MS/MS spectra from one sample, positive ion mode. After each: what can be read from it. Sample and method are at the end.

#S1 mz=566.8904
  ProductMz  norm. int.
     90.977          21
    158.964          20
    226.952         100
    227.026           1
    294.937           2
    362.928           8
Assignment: Reads as inorganic or metal-containing ion. (p = 0.80). tR 65 s.

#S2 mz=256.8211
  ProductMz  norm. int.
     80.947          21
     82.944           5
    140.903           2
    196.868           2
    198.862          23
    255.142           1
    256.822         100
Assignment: Reads as inorganic or metal-containing ion. (p = 0.80). tR 71 s.

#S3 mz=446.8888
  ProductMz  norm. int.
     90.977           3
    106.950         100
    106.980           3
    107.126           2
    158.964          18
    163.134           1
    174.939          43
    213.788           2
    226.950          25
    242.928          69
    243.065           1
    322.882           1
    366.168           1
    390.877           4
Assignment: Reads as inorganic or metal-containing ion. (p = 0.80). tR 67 s.

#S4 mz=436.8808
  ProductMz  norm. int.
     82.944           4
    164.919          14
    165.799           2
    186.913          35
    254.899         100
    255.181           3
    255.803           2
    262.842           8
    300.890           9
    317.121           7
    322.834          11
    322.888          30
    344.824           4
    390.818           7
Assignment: Reads as inorganic or metal-containing ion. (p = 0.80). tR 69 s.

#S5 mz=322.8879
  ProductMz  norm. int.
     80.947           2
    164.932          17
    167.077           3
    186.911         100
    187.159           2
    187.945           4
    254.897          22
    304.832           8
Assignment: Reads as inorganic or metal-containing ion. A better scan would help confirm this. (p = 0.78). tR 68 s.

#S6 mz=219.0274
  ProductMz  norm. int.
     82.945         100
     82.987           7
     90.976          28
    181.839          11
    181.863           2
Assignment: Reads as inorganic or metal-containing ion. A better scan would help confirm this. (p = 0.78). tR 74 s.

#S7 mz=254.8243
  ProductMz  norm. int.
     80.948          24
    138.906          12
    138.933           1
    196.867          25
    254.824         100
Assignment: Reads as salt cluster ion (Cl4Na5+). (p = 0.97). tR 71 s.

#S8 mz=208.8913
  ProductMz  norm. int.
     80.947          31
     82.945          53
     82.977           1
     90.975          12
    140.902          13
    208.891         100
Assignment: Reads as inorganic or metal-containing ion. (p = 0.80). tR 70 s.

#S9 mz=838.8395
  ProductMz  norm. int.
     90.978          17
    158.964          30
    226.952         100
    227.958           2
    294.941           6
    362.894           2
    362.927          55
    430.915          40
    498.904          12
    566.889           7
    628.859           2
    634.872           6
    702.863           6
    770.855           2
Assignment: Reads as salt cluster ion (C12H8O20F6Na11+). (p = 0.89). tR 66 s.

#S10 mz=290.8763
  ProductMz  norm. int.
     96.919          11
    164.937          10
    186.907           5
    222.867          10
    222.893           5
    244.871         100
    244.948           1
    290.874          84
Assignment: Reads as inorganic or metal-containing ion. A better scan would help confirm this. (p = 0.78). tR 70 s.

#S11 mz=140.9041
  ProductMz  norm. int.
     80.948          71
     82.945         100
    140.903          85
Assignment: Tentatively Chloroform, ClC(Cl)Cl (CHCl3, [M+Na]+). (p = 0.70). tR 75 s.
Possible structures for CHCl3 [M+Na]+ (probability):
  Chloroform, ClC(Cl)Cl: 0.70
  not listed: 0.30

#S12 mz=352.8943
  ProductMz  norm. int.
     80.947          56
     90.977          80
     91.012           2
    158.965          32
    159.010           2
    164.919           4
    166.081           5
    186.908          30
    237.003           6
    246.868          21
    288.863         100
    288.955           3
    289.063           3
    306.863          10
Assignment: Reads as inorganic or metal-containing ion. (p = 0.80). tR 69 s.

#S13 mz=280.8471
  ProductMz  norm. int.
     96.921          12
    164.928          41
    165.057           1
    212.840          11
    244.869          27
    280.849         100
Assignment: Reads as inorganic or metal-containing ion. (p = 0.80). tR 70 s.

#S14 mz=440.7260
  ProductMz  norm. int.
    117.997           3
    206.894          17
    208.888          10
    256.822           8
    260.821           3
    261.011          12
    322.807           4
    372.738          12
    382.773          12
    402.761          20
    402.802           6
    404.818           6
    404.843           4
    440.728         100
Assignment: Reads as inorganic or metal-containing ion. A better scan would help confirm this. (p = 0.76). tR 76 s.

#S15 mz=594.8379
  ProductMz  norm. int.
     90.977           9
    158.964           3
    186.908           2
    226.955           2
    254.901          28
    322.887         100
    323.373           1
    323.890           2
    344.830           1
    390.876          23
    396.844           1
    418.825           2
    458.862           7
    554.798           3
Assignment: Reads as inorganic or metal-containing ion. (p = 0.80). tR 67 s.

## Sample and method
Organism or sample type: Mus musculus
Mass spectrometer: 6545 Q-TOF LC/MS
Material: bronchoalveolar lavage fluid
Treatment: ARDS, LPS
Extract: chloroform-methanol-water (1:3:1)
Latitude and longitude as deposited: 40.00 N, 83.02 W
Health: ARDS
Study: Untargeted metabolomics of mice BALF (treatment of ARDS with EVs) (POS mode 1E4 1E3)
